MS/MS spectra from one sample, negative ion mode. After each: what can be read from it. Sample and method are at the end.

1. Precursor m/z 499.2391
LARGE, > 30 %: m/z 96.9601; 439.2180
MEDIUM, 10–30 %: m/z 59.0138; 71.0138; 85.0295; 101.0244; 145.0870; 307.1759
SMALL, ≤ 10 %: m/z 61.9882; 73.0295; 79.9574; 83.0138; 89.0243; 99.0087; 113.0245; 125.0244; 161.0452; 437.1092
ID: C21H39O13-; most likely C19H36O11 as [M+CH3COO]-. No structure assigned. Estimated probability 0.88. Collision energy 27.5.
Peaks: 59.0138 C2H3O2- | 71.0138 C3H3O2- | 73.0295 C3H5O2- | 83.0138 C4H3O2- | 85.0295 C4H5O2- | 89.0243 C3H5O3- | 101.0244 C4H5O3- | 113.0245 C5H5O3- | 125.0244 C6H5O3- | 145.0870 C7H13O3- | 161.0452 C6H9O5- | 307.1759 C14H27O7- (loss of C7H12O6) | 439.2180 C19H35O11- (loss of C2H4O2)

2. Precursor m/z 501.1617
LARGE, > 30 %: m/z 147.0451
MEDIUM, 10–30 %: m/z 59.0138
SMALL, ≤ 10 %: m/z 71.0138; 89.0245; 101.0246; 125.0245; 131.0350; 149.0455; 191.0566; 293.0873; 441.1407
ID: Tentatively O=C(C=Cc1ccccc1)OC1OC(COC2OCC(O)C(O)C2O)C(O)C(O)C1O or a related isomer (C20H26O11, [M+CH3COO]-). Estimated probability 0.52. Collision energy 27.5.
Peaks: 59.0138 C2H3O2- | 71.0138 C3H3O2- | 89.0245 C3H5O3- | 101.0246 C4H5O3- | 125.0245 C6H5O3- | 131.0350 C5H7O4- | 147.0451 C9H7O2- | 149.0455 C5H9O5-
Possible structures for C20H26O11 [M+CH3COO]- (probability): O=C(C=Cc1ccccc1)OC1OC(COC2OCC(O)C(O)C2O)C(O)C(O)C1O (0.35) | other (0.65)

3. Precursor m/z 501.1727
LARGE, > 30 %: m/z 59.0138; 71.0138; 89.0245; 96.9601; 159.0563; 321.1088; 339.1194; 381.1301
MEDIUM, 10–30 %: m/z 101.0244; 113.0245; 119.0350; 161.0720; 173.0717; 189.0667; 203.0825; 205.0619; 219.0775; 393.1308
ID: Formula candidates: C21H29N2O12- (score 0.80, explains 95%). Top candidate: [M-H]- of C21H30N2O12. Under C21H29N2O12-: assigned ions: 393.1308 C18H21N2O8-, 381.1301 C17H21N2O8-, 339.1194 C15H19N2O7-, 321.1088 C15H17N2O6-, 219.0775 C11H11N2O3-, 205.0619 C10H9N2O3-, 203.0825 C11H11N2O2-, 189.0667 C10H9N2O2-, 173.0717 C10H9N2O-, 161.0720 C9H9N2O-, 159.0563 C9H7N2O-, 119.0350 C4H7O4-, 113.0245 C5H5O3-, 101.0244 C4H5O3-, 89.0245 C3H5O3-, 71.0138 C3H3O2-, 59.0138 C2H3O2-. Mass differences fit C6H10O5 to 339.1194, C6H12O6 to 321.1088. Collision energy 27.5.

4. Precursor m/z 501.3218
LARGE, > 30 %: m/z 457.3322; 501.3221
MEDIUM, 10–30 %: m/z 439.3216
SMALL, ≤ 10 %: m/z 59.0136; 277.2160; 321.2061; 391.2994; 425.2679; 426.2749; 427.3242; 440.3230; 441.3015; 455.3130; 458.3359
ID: Mass differences fit CO2 to 457.3322. Low-mass fragments fit 59.0136 C2H3O2-. Collision energy 27.5.

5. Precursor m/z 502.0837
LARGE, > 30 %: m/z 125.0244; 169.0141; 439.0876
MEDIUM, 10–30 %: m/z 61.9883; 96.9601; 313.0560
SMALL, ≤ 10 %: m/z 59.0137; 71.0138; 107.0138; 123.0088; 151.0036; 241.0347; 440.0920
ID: Low-mass fragments fit 125.0244 C6H5O3-, 71.0138 C3H3O2-. Collision energy 27.5.

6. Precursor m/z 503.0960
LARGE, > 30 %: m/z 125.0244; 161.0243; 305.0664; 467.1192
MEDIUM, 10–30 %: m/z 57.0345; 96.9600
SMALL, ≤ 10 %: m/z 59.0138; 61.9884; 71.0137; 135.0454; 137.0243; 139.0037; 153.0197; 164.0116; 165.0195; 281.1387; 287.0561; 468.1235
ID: Tentatively Catechin-4-ol 3-O-glycopyranoside, OCC1OC(OC2C(O)c3c(O)cc(O)cc3OC2c2ccc(O)c(O)c2)C(O)C(O)C1O or a related isomer (C21H24O12, [M+Cl]-). Estimated probability 0.51. Collision energy 27.5.
Peaks: 57.0345 C3H5O- | 59.0138 C2H3O2- | 71.0137 C3H3O2- | 125.0244 C6H5O3- | 135.0454 C8H7O2- | 137.0243 C7H5O3- | 153.0197 C7H5O4- | 161.0243 C9H5O3- | 165.0195 C8H5O4- | 287.0561 C15H11O6- | 467.1192 C21H23O12- (loss of HCl)
Possible structures for C21H24O12 [M+Cl]- (probability): Catechin-4-ol 3-O-glycopyranoside, OCC1OC(OC2C(O)c3c(O)cc(O)cc3OC2c2ccc(O)c(O)c2)C(O)C(O)C1O (0.21) | other (0.79)

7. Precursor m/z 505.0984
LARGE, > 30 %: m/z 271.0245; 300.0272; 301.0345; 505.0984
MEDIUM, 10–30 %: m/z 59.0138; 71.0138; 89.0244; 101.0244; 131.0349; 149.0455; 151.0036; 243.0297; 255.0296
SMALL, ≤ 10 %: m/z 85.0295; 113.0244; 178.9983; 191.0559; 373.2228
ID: Tentatively Quercetin-3-O-glucosyl-6''-acetate, CC(=O)OCC1OC(Oc2c(-c3ccc(O)c(O)c3)oc3cc(O)cc(O)c3c2=O)C(O)C(O)C1O or a related isomer (C23H22O13, [M-H]-). Estimated probability 0.54. Collision energy 27.5.
Peaks: 59.0138 C2H3O2- | 71.0138 C3H3O2- | 85.0295 C4H5O2- | 89.0244 C3H5O3- | 101.0244 C4H5O3- | 113.0244 C5H5O3- | 131.0349 C5H7O4- | 149.0455 C5H9O5- | 191.0559 C7H11O6- | 243.0297 C13H7O5- | 300.0272 C15H8O7-• | 505.0984 C23H21O13- precursor
Possible structures for C23H22O13 [M-H]- (probability): Quercetin-3-O-glucosyl-6''-acetate, CC(=O)OCC1OC(Oc2c(-c3ccc(O)c(O)c3)oc3cc(O)cc(O)c3c2=O)C(O)C(O)C1O (0.54) | CC(=O)OC1C(Oc2c(-c3ccc(O)c(O)c3)oc3cc(O)cc(O)c3c2=O)OC(CO)C(O)C1O (0.07) | other (0.39)

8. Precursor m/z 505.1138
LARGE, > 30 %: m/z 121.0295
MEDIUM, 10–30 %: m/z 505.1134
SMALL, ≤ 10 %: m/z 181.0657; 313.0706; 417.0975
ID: Best ion formula, uncertain: C27H21O10-. Estimated probability 0.66. Collision energy 27.5.
Peaks: 121.0295 C7H5O2- | 417.0975 C24H17O7- (loss of C3H4O3) | 505.1134 C27H21O10- precursor

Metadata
Organism listed for the study: Camellia sinensis
MS platform: Q Exactive
Dataset: Reference metabolome of Camellia sinensis, several tissues, redundant spectra removed
